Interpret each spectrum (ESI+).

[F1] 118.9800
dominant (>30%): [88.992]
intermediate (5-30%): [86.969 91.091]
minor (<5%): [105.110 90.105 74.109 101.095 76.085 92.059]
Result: Reads as inorganic or metal-containing ion. This scan alone may not settle the call. RT = 789 s

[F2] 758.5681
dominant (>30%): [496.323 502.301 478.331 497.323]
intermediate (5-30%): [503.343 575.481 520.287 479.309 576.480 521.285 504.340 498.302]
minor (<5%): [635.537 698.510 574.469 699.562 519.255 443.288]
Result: Best ion formula, uncertain: C42H81NO8P+. This scan alone may not settle the call. RT = 790 s.
Peaks:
  478.331 = C24H49NO6P+
  479.309 = C24H48O7P+
  497.323 = C24H50O8P+
  504.340 = C26H51NO6P+
  635.537 = C36H76O6P+
  698.510 = C39H73NO7P+ loss of C3H8O

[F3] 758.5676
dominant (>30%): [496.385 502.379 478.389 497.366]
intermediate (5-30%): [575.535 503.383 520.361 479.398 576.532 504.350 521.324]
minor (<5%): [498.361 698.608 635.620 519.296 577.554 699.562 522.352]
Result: Best ion formula, uncertain: C42H81NO8P+. This scan alone may not settle the call. RT = 791 s.
Peaks:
  478.389 = C29H52NO4+
  521.324 = C26H50O8P+

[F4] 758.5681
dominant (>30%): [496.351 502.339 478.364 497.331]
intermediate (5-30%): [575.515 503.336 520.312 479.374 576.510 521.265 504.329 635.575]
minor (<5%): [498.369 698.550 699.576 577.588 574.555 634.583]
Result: Best ion formula, uncertain: C42H81NO8P+. RT = 793 s.
Peaks:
  478.364 = C25H53NO5P+
  479.374 = C29H51O5+

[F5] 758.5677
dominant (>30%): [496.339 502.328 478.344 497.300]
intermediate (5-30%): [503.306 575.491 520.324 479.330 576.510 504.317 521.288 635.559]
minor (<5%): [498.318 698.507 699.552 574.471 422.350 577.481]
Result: Best ion formula, uncertain: C42H81NO8P+. This scan alone may not settle the call. RT = 794 s.
Peaks:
  496.339 = C24H51NO7P+
  498.318 = C23H49NO8P+
  502.328 = C26H49NO6P+
  635.559 = C40H75O5+
  698.507 = C39H73NO7P+ loss of C3H8O

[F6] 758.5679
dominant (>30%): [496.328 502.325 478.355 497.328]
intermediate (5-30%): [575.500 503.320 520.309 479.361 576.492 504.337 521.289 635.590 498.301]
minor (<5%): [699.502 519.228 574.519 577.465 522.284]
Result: Best ion formula, uncertain: C42H81NO8P+. This scan alone may not settle the call. RT = 795 s

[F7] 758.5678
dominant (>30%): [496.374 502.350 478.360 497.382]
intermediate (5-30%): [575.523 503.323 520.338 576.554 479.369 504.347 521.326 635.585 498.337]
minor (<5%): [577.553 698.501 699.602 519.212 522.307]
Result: Best ion formula, uncertain: C42H81NO8P+. This scan alone may not settle the call. RT = 796 s.
Peaks:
  496.374 = C25H55NO6P+
  498.337 = C27H49NO5P+
  502.350 = C23H53NO8P+
  504.347 = C26H51NO6P+
  520.338 = C26H51NO7P+
  521.326 = C26H50O8P+

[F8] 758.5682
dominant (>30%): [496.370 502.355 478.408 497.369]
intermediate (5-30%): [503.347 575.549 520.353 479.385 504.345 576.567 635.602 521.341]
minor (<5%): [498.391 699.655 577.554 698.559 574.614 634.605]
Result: A weak lead: PC 34:2, C42H80NO8P, [M+H]+. This scan alone may not settle the call. RT = 797 s.
Peaks:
  479.385 = C26H56O5P+
  498.391 = C25H57NO6P+
  502.355 = C23H53NO8P+
  503.347 = C27H52O6P+
  504.345 = C26H51NO6P+
  575.549 = C35H76O3P+
  635.602 = C41H79O4+

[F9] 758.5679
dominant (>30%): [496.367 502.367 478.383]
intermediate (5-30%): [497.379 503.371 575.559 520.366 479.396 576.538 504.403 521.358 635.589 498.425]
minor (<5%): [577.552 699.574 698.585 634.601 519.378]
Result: Best ion formula, uncertain: C42H81NO8P+. This scan alone may not settle the call. RT = 798 s.
Peaks:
  502.367 = C27H53NO5P+
  504.403 = C31H54NO4+
  521.358 = C27H54O7P+
  576.538 = C37H70NO3+

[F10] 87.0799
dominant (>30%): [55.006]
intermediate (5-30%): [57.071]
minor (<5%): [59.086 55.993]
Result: Ion formula C5H11O+; adduct and structure open. This scan alone may not settle the call. Some main peaks are unassigned, so the spectrum may be mixed. RT = 799 s

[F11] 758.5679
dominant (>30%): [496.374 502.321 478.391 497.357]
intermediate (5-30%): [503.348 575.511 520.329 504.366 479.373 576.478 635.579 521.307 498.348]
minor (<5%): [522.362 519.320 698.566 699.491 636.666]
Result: Ion formula C42H81NO8P+; adduct and structure open. This scan alone may not settle the call. RT = 799 s.
Peaks:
  478.391 = C29H52NO4+
  479.373 = C29H51O5+
  496.374 = C25H55NO6P+
  497.357 = C25H54O7P+
  503.348 = C27H52O6P+

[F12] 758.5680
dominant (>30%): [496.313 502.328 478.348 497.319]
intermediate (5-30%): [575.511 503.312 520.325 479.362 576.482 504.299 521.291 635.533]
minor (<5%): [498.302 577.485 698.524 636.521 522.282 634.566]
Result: Ion formula C42H81NO8P+; adduct and structure open. This scan alone may not settle the call. RT = 800 s.
Peaks:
  502.328 = C26H49NO6P+
  503.312 = C26H48O7P+

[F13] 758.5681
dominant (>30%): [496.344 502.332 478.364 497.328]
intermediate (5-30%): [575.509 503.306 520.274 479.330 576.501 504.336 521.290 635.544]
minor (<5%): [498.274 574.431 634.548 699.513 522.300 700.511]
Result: Best ion formula, uncertain: C42H81NO8P+. The call may need more than this one scan. RT = 801 s.
Peaks:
  478.364 = C25H53NO5P+
  496.344 = C24H51NO7P+
  502.332 = C26H49NO6P+
  575.509 = C37H67O4+
  576.501 = C36H66NO4+

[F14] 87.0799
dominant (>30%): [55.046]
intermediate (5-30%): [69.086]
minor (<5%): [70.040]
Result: Best ion formula, uncertain: C5H11O+. This scan alone may not settle the call. Some main peaks are unassigned, so the spectrum may be mixed. RT = 801 s

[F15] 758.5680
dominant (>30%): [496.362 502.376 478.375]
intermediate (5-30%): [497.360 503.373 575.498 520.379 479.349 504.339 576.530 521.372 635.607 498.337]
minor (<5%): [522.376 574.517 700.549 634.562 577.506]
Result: Ion formula C42H81NO8P+; adduct and structure open. This scan alone may not settle the call. RT = 802 s

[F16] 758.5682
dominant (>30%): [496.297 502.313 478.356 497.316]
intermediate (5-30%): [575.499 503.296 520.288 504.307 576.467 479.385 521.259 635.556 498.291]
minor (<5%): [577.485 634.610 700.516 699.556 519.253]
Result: Best ion formula, uncertain: C42H81NO8P+. This scan alone may not settle the call. Some main peaks are unassigned, so the spectrum may be mixed. RT = 803 s

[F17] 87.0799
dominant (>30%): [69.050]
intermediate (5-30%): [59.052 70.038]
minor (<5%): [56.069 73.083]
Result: Best ion formula, uncertain: C5H11O+. This scan alone may not settle the call. Some main peaks are unassigned, so the spectrum may be mixed. RT = 803 s

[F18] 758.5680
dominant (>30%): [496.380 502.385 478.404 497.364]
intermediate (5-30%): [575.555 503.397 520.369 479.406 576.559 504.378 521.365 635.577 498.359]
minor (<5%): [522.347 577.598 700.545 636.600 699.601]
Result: A weak lead: PC 34:2, C42H80NO8P, [M+H]+. This scan alone may not settle the call. RT = 804 s.
Peaks:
  478.404 = C26H57NO4P+
  498.359 = C24H53NO7P+
  504.378 = C27H55NO5P+
  521.365 = C27H54O7P+
  575.555 = C35H76O3P+

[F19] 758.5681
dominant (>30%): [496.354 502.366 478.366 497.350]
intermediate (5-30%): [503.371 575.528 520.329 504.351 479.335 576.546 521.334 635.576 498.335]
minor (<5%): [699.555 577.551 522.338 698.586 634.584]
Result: Best ion formula, uncertain: C42H81NO8P+. This scan alone may not settle the call. RT = 805 s.
Peaks:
  478.366 = C25H53NO5P+
  496.354 = C28H51NO4P+
  498.335 = C27H49NO5P+
  502.366 = C27H53NO5P+

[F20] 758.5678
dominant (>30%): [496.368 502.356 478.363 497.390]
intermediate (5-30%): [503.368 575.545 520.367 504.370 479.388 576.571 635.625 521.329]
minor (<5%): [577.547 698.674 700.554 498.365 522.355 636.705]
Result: A weak lead: PC 34:2, C42H80NO8P, [M+H]+. This scan alone may not settle the call. RT = 806 s.
Peaks:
  478.363 = C25H53NO5P+
  479.388 = C26H56O5P+
  575.545 = C38H71O3+
  576.571 = C38H74NO2+

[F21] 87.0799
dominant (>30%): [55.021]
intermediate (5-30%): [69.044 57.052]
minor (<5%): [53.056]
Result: Best ion formula, uncertain: C5H11O+. This scan alone may not settle the call. Some main peaks are unassigned, so the spectrum may be mixed. RT = 806 s

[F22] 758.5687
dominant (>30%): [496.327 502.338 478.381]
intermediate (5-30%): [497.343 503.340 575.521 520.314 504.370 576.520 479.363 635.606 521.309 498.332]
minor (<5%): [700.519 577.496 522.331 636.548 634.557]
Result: Best ion formula, uncertain: C42H81NO8P+. This scan alone may not settle the call. RT = 806 s

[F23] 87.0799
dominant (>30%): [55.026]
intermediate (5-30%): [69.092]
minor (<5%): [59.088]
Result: Best ion formula, uncertain: C5H11O+. This scan alone may not settle the call. Some main peaks are unassigned, so the spectrum may be mixed. RT = 807 s

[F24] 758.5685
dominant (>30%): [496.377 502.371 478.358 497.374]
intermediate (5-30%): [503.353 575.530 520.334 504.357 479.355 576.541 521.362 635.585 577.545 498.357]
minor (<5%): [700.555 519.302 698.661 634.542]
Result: A weak lead: PC 34:2, C42H80NO8P, [M+H]+. This scan alone may not settle the call. RT = 807 s.
Peaks:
  496.377 = C25H55NO6P+
  497.374 = C29H54O4P+
  498.357 = C24H53NO7P+
  521.362 = C27H54O7P+

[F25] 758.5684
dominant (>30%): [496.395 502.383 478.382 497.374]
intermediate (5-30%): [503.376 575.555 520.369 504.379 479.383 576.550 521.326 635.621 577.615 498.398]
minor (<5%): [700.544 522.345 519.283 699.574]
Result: Likely the lipid PC 34:2 (C42H80NO8P, [M+H]+). This scan alone may not settle the call. RT = 808 s.
Peaks:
  497.374 = C29H54O4P+
  504.379 = C27H55NO5P+
  521.326 = C26H50O8P+
  575.555 = C35H76O3P+

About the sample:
Source: Homo sapiens
MS platform: LTQ Orbitrap Velos (Thermo Scientific)
Study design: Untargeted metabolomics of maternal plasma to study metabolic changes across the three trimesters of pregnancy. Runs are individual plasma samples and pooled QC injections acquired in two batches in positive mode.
Run details: material: maternal plasma
Data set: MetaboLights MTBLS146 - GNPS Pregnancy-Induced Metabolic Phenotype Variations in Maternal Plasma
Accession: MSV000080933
